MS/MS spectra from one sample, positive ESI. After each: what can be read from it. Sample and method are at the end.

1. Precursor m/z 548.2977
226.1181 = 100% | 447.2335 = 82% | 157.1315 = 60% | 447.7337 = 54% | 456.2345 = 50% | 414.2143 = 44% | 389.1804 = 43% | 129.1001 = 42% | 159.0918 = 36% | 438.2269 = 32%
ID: Not annotated. Eluted at 3.6 min.

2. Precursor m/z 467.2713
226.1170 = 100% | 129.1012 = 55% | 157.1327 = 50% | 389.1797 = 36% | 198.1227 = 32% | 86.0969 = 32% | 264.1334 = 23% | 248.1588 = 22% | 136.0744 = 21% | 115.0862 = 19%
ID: Fragments with one fitting formula: 115.0862 C5H11N2O+, 86.0969 C5H12N+. Commonly read as 86.0969 (leucine or isoleucine immonium), though other structures fit. Eluted at 3.7 min.

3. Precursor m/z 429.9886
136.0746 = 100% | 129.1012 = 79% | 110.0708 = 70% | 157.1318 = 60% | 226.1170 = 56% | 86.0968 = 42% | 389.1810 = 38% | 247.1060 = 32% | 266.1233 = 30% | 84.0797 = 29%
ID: Fragments with one fitting formula: 86.0968 C5H12N+, 84.0797 C5H10N+. Commonly read as 86.0968 (leucine or isoleucine immonium), 84.0797 (lysine or pipecolate immonium), though other structures fit. Eluted at 3.7 min.

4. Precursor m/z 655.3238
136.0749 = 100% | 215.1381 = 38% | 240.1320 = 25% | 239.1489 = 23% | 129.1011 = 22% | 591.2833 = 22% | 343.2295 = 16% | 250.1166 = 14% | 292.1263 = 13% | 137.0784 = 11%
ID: Not annotated. Eluted at 3.7 min.

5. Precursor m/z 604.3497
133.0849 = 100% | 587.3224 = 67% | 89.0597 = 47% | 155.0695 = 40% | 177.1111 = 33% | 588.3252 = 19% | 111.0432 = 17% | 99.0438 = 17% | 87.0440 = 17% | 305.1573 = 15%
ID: Likely formula C26H50O14 ([M+NH4]+, ion C26H54NO14+). This scan alone may not settle the call. Eluted at 3.8 min.
Peaks:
  87.0440: C4H7O2+
  89.0597: C4H9O2+
  99.0438: C5H7O2+
  111.0432: C6H7O2+
  133.0849: C6H13O3+
  155.0695: C8H11O3+
  305.1573: C14H25O7+
  587.3224: C26H51O14+ loss of NH3

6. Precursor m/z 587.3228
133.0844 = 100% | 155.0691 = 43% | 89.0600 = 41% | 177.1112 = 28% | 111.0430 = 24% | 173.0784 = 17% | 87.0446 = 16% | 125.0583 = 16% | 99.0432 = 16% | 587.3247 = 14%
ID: Likely formula C26H50O14 ([M+H]+, ion C26H51O14+). Eluted at 3.8 min.
Peaks:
  87.0446: C4H7O2+
  89.0600: C4H9O2+
  99.0432: C5H7O2+
  111.0430: C6H7O2+
  125.0583: C7H9O2+
  155.0691: C8H11O3+
  587.3247: C26H51O14+ (precursor)

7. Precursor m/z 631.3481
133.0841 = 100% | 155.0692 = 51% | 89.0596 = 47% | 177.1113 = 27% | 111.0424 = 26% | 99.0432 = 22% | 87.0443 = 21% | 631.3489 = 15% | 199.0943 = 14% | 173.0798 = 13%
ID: Likely formula C28H54O15 ([M+H]+, ion C28H55O15+). Eluted at 3.9 min.
Peaks:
  87.0443: C4H7O2+
  89.0596: C4H9O2+
  99.0432: C5H7O2+
  155.0692: C8H11O3+
  173.0798: C8H13O4+
  631.3489: C28H55O15+ (precursor)
Candidates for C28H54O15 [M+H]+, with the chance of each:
  OCCOCCOCCOCCOCCOCCOC1COC2C(OCCOCCOCCOCCOCCO)COC12 (in silico), p=5%
  O=C(O)CCCCC(=O)OCCOCCOCCOCCOCCOCCOCCOCCOCCOCCOCCO, p=4%
  O=C(CCCCC(=O)OCCOCCOCCOCCOCCOCCO)OCCOCCOCCOCCOCCO (in silico), p=3%
  none of these, p=88%

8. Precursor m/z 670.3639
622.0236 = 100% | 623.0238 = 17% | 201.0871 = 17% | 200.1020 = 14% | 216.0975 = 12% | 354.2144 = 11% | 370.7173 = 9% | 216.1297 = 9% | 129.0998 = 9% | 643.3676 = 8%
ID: The ion is C28H57NNaO15+. Another ion of the same compound would help confirm this. Eluted at 3.9 min.

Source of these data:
Source given for the study: food fermentation metagenome
Acquired on: maXis
Study design: Untargeted LC-MS/MS metabolomics of a plate of fermented food samples (pickles, yogurt, tempeh, miso, bread, chocolate, salami and others) from the Global FoodOmics project. Samples are ethanol extracts with no designed treatment comparison; foods differ by type.
Preparation in this study: Standard ethanol extraction; C18 reversed-phase UHPLC, Bruker maXis Impact, positive polarity data-dependent LC-MS/MS.
Method: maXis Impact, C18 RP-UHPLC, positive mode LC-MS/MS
Dose: 14 uL injection
Extract: ethanol
Material: Yogurt_plain_NS_as_to_type_of_milk
Food description: yogurt sample; oikos; Costco
Project: GFOP - Food - Plate4 fermented
Accession: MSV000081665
